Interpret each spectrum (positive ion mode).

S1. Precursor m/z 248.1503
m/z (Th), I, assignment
80.049, 0.05, C5H6N+
85.030, 1.00, C4H5O2+
103.040, 0.09, C4H7O3+
118.089, 0.14, 
123.057, 0.37, 
124.059, 0.07, 
126.023, 0.11, 
136.061, 0.04, C4H10NO4+
174.991, 0.05, 
248.149, 0.17, precursor
What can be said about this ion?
Tentative composition C11H22NO5+. This scan alone may not settle the call. Estimated probability 0.87. tR 24 s.

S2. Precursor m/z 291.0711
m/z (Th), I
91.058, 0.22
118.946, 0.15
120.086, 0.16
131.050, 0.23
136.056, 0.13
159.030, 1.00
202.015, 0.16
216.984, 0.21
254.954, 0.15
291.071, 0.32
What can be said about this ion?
[M+Na]+ of C10H12N4O5; best candidate, uncertain: Inosine, O=c1nc[nH]c2c1ncn2C1OC(CO)C(O)C1O. Class: Purine nucleosides. This scan alone may not settle the call. Estimated probability 0.69. tR 24 s.
Chance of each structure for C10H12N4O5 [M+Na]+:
Inosine, O=c1nc[nH]c2c1ncn2C1OC(CO)C(O)C1O: 69%
Allopurinol riboside, OCC1OC(n2ncc3c(O)ncnc32)C(O)C1O: 4%
other: 27%

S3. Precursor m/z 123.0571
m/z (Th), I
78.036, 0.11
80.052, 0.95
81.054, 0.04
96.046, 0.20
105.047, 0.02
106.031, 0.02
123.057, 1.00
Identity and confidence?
Losses from the precursor: HCN to 96.046, HNCO to 80.052, CH3NO to 78.036. No formula scored well. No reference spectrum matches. tR 24 s.

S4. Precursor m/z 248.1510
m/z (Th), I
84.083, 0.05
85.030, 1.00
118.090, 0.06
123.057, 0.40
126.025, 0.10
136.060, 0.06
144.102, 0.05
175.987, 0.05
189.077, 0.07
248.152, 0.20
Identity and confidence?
Ion formula C11H22NO5+; adduct and structure open. This scan alone may not settle the call. Some main peaks are unassigned, so the spectrum may be mixed. tR 24 s.

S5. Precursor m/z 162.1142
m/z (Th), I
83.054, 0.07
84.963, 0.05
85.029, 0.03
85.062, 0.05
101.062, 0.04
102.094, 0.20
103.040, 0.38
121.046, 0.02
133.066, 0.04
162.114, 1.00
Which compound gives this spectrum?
Ion formula C7H16NO3+; adduct and structure open. This scan alone may not settle the call. tR 27 s.

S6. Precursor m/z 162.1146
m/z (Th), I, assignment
84.046, 0.07, C4H6NO+ loss of C3H10O2
85.030, 0.32, C4H5O2+ loss of C3H11NO
90.949, 0.08, 
95.017, 0.12, 
100.012, 0.11, 
102.093, 0.28, C5H12NO+ loss of C2H4O2
103.040, 0.09, C4H7O3+ loss of C3H9N
145.051, 0.09, 
155.025, 0.11, 
162.113, 1.00, precursor
Annotation?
Tentative composition C7H16NO3+. Estimated probability 0.82. tR 29 s.

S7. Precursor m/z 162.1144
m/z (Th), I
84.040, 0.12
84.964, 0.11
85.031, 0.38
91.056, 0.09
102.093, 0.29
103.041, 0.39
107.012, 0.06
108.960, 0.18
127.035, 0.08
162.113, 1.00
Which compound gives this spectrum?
Tentative composition C7H16NO3+. This scan alone may not settle the call. tR 30 s.

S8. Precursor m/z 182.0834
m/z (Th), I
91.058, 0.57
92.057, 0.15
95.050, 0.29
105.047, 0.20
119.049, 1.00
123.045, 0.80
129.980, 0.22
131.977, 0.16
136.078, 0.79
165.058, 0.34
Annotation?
Ion formula C9H12NO3+; adduct and structure open. This scan alone may not settle the call. tR 31 s.

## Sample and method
Species: Mus musculus
MS platform: maXis
Study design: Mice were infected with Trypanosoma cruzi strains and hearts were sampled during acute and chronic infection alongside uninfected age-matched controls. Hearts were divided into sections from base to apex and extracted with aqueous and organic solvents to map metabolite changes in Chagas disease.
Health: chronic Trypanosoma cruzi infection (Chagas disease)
Material: heart tissue
Study: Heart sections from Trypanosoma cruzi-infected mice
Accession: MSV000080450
